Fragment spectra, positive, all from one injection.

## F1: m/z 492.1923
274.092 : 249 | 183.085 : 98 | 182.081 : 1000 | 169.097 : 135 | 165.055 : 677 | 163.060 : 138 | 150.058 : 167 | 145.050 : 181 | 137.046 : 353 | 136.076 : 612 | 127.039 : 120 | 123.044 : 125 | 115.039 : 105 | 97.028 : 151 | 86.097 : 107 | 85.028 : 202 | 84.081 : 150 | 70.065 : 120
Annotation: By mass alone: 115.039 C5H7O3+, 86.097 C5H12N+, 85.028 C4H5O2+, 84.081 C5H10N+, 70.065 C4H8N+. Retention time: 22 s.

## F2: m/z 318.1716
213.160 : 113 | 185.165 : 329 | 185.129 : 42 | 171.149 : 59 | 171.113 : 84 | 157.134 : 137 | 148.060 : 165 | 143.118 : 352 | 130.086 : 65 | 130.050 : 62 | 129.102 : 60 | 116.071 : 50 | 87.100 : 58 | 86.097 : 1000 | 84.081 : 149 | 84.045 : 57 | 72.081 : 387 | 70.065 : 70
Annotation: By mass alone: 130.050 C5H8NO3+, 86.097 C5H12N+, 84.081 C5H10N+, 84.045 C4H6NO+, 72.081 C4H10N+, 70.065 C4H8N+. Retention time: 33 s.

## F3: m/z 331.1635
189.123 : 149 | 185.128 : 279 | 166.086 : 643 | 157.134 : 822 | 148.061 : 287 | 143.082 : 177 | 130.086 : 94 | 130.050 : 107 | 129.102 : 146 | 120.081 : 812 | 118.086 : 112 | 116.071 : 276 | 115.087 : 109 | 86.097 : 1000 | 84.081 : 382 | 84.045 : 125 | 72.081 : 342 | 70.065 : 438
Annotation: Tentative composition C18H23N2O4+. Likely class: Carboxylic acids and derivatives. (p = 0.68). Retention time: 34 s.
Peak assignments: m/z 70.065 C4H8N+; m/z 72.081 C4H10N+; m/z 84.045 C4H6NO+; m/z 84.081 C5H10N+; m/z 86.097 C5H12N+; m/z 115.087 C5H11N2O+; m/z 116.071 C5H10NO2+; m/z 118.086 C5H12NO2+; m/z 120.081 C8H10N+; m/z 129.102 C6H13N2O+; m/z 130.050 C5H8NO3+; m/z 130.086 C6H12NO2+; m/z 143.082 C6H11N2O2+; m/z 148.061 C5H10NO4+; m/z 157.134 C8H17N2O+; m/z 166.086 C9H12NO2+; m/z 185.128 C9H17N2O2+; m/z 189.123 C8H17N2O3+

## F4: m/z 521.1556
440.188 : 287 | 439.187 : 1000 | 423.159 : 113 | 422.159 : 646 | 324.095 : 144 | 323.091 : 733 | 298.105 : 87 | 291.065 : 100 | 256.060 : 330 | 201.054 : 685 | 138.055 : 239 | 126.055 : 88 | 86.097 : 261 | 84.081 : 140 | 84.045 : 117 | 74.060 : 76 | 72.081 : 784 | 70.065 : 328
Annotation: By mass alone: 86.097 C5H12N+, 84.081 C5H10N+, 84.045 C4H6NO+, 74.060 C3H8NO+, 72.081 C4H10N+, 70.065 C4H8N+. Retention time: 90 s.

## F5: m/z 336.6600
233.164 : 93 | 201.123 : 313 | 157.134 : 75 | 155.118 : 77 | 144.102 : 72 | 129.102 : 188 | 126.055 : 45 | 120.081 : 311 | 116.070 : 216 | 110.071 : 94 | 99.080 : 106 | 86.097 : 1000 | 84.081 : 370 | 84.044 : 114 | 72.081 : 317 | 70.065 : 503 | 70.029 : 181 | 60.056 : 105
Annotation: By mass alone: 120.081 C8H10N+, 116.070 C5H10NO2+, 86.097 C5H12N+, 84.081 C5H10N+, 84.044 C4H6NO+, 72.081 C4H10N+, 70.065 C4H8N+, 70.029 C3H4NO+. Retention time: 108 s.

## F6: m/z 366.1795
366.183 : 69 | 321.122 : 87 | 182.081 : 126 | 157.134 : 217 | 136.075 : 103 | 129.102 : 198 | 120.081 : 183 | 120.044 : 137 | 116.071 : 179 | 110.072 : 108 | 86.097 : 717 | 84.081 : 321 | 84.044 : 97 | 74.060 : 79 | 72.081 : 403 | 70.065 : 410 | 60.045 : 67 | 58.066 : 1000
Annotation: By mass alone: 120.081 C8H10N+, 116.071 C5H10NO2+, 86.097 C5H12N+, 84.081 C5H10N+, 84.044 C4H6NO+, 74.060 C3H8NO+, 72.081 C4H10N+, 70.065 C4H8N+, 60.045 C2H6NO+, 58.066 C3H8N+. Formula candidates: C21H24N3O3+ (score 0.11, explains 97%). Retention time: 111 s.

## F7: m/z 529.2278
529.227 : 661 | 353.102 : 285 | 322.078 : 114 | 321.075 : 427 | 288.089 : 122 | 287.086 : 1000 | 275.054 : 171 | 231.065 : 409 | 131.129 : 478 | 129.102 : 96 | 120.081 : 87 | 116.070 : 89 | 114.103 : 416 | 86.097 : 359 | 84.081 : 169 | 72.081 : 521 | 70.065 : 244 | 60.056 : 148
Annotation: Likely formula C26H32N4O8 ([M+H]+, ion C26H33N4O8+). This scan alone may not settle the call. (p = 0.83). Retention time: 135 s.
Peak assignments: m/z 70.065 C4H8N+; m/z 72.081 C4H10N+; m/z 84.081 C5H10N+; m/z 86.097 C5H12N+; m/z 114.103 C5H12N3+; m/z 116.070 C5H10NO2+; m/z 120.081 C8H10N+; m/z 129.102 C6H13N2O+; m/z 131.129 C5H15N4+; m/z 275.054 C14H11O6+; m/z 321.075 C19H13O5+; m/z 353.102 C20H17O6+; m/z 529.227 precursor
Possible structures for C26H32N4O8 [M+H]+ (probability): NC(Cc1ccccc1)C(=O)NC(CCC(=O)O)C(=O)NC(CO)C(=O)NC(Cc1ccccc1)C(=O)O (in silico), p=0.17; something else, p=0.83

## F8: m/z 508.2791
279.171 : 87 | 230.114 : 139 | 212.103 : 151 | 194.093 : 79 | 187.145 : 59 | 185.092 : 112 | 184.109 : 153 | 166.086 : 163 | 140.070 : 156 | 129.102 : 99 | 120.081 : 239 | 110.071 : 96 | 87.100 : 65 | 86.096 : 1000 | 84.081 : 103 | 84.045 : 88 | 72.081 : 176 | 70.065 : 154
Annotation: Tentative composition C24H38N5O7+. This scan alone may not settle the call. (p = 0.68). Retention time: 149 s.
Peak assignments: m/z 70.065 C4H8N+; m/z 72.081 C4H10N+; m/z 84.045 C4H6NO+; m/z 84.081 C5H10N+; m/z 86.096 C5H12N+; m/z 110.071 C5H8N3+; m/z 120.081 C8H10N+; m/z 129.102 C6H13N2O+; m/z 140.070 C7H10NO2+; m/z 166.086 C9H12NO2+; m/z 184.109 C8H14N3O2+; m/z 185.092 C8H13N2O3+; m/z 187.145 C9H19N2O2+; m/z 194.093 C9H12N3O2+; m/z 212.103 C9H14N3O3+; m/z 230.114 C9H16N3O4+; m/z 279.171 C15H23N2O3+
Possible structures for C24H37N5O7 [M+H]+ (probability): CC(C)CC(NC(=O)C(NC(=O)C(N)CCC(N)=O)C(C)O)C(=O)NC(Cc1ccccc1)C(=O)O (in silico), p=0.11; something else, p=0.89

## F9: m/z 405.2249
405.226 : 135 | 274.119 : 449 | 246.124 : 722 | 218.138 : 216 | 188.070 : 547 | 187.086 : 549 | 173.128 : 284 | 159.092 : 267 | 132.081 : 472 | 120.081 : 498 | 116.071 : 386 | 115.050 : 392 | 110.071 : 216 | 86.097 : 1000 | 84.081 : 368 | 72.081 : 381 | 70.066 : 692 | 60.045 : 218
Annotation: By mass alone: 159.092 C10H11N2+, 132.081 C9H10N+, 120.081 C8H10N+, 116.071 C5H10NO2+, 86.097 C5H12N+, 84.081 C5H10N+, 72.081 C4H10N+, 70.066 C4H8N+, 60.045 C2H6NO+. Retention time: 152 s.

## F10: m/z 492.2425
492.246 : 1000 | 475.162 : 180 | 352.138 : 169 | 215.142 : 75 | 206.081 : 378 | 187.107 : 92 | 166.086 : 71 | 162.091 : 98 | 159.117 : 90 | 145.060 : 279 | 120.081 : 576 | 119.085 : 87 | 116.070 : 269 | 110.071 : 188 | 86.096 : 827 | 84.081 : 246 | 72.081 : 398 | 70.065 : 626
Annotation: By mass alone: 159.117 C12H15+, 145.060 C5H9N2O3+, 120.081 C8H10N+, 119.085 C9H11+, 116.070 C5H10NO2+, 86.096 C5H12N+, 84.081 C5H10N+, 72.081 C4H10N+, 70.065 C4H8N+. Retention time: 164 s.

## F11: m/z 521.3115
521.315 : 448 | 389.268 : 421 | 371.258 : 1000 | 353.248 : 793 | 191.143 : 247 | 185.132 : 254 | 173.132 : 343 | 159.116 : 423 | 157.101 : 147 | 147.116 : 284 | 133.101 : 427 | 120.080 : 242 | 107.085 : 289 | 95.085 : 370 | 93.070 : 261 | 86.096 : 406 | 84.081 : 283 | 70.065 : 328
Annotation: Mass differences fit C5H8O4 to 389.268. By mass alone: 173.132 C13H17+, 159.116 C12H15+, 157.101 C12H13+, 133.101 C10H13+, 120.080 C8H10N+, 107.085 C8H11+, 95.085 C7H11+, 93.070 C7H9+, 86.096 C5H12N+, 84.081 C5H10N+, 70.065 C4H8N+. Retention time: 192 s.

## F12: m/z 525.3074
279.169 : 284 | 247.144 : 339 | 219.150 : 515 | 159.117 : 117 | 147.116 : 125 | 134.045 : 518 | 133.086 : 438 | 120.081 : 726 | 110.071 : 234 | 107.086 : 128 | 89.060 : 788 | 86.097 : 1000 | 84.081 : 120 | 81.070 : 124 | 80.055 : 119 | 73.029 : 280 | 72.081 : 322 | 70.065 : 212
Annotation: Likely formula C29H40N4O5 ([M+H]+, ion C29H41N4O5+). (p = 0.89). Retention time: 200 s.
Peak assignments: m/z 70.065 C4H8N+; m/z 72.081 C4H10N+; m/z 73.029 C3H5O2+; m/z 81.070 C6H9+; m/z 84.081 C5H10N+; m/z 86.097 C5H12N+; m/z 107.086 C8H11+; m/z 110.071 C5H8N3+; m/z 120.081 C8H10N+; m/z 134.045 C4H8NO4+; m/z 147.116 C11H15+; m/z 159.117 C12H15+; m/z 219.150 C13H19N2O+; m/z 247.144 C14H19N2O2+; m/z 279.169 C15H23N2O3+

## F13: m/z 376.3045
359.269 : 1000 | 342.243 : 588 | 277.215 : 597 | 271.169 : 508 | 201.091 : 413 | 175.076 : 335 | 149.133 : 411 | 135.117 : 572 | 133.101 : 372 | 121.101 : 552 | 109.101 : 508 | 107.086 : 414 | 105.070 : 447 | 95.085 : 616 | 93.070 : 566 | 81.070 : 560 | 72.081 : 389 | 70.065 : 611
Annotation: Tentative composition C20H42NO5+. This ion alone may not settle the call. (p = 0.80). Retention time: 214 s.
Peak assignments: m/z 81.070 C6H9+; m/z 93.070 C7H9+; m/z 95.085 C7H11+; m/z 105.070 C8H9+; m/z 107.086 C8H11+; m/z 109.101 C8H13+; m/z 121.101 C9H13+; m/z 133.101 C10H13+; m/z 135.117 C10H15+; m/z 149.133 C11H17+; m/z 277.215 C18H29O2+ (loss of C2H13NO3)

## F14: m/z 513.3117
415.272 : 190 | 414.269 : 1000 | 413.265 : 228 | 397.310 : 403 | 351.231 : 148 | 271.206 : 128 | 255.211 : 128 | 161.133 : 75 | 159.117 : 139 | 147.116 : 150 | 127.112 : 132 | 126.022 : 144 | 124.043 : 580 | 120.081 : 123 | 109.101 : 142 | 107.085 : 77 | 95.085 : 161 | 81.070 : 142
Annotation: By mass alone: 161.133 C12H17+, 159.117 C12H15+, 147.116 C11H15+, 120.081 C8H10N+, 109.101 C8H13+, 107.085 C8H11+, 95.085 C7H11+, 81.070 C6H9+. Retention time: 218 s.

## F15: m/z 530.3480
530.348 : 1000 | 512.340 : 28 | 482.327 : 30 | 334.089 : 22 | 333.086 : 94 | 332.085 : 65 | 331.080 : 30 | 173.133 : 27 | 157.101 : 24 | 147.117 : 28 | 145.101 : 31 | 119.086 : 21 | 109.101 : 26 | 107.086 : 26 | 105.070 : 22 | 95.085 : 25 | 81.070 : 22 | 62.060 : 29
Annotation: Tentative composition C28H52NO6S+. This scan alone may not settle the call. (p = 0.72). Retention time: 225 s.
Peak assignments: m/z 62.060 C2H8NO+; m/z 81.070 C6H9+; m/z 95.085 C7H11+; m/z 105.070 C8H9+; m/z 107.086 C8H11+; m/z 109.101 C8H13+; m/z 119.086 C9H11+; m/z 145.101 C11H13+; m/z 147.117 C11H15+; m/z 157.101 C12H13+; m/z 173.133 C13H17+; m/z 482.327 C27H48NO4S+ (loss of CH4O2); m/z 512.340 C28H50NO5S+ (loss of H2O); m/z 530.348 precursor

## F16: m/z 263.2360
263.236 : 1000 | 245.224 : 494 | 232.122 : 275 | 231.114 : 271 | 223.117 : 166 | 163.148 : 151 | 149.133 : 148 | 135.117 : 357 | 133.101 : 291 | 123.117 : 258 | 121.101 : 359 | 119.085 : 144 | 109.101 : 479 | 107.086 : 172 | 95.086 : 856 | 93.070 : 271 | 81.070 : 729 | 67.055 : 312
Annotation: The ion is C18H31O+. Likely class: Fatty Acyls. (p = 1.00). Retention time: 269 s.
Peak assignments: m/z 67.055 C5H7+; m/z 81.070 C6H9+; m/z 93.070 C7H9+; m/z 95.086 C7H11+; m/z 107.086 C8H11+; m/z 109.101 C8H13+; m/z 119.085 C9H11+; m/z 121.101 C9H13+; m/z 123.117 C9H15+; m/z 133.101 C10H13+; m/z 135.117 C10H15+; m/z 149.133 C11H17+; m/z 163.148 C12H19+; m/z 263.236 precursor

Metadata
Species: Mus musculus
Instrument: Q Exactive
Preparation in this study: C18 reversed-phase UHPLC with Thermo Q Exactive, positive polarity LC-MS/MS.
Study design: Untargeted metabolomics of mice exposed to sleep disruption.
Strain: C57BL/6N
Method: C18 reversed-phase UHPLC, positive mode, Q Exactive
Treatment: sleep disruption (group not specified)
Study: ONR MouseStudy
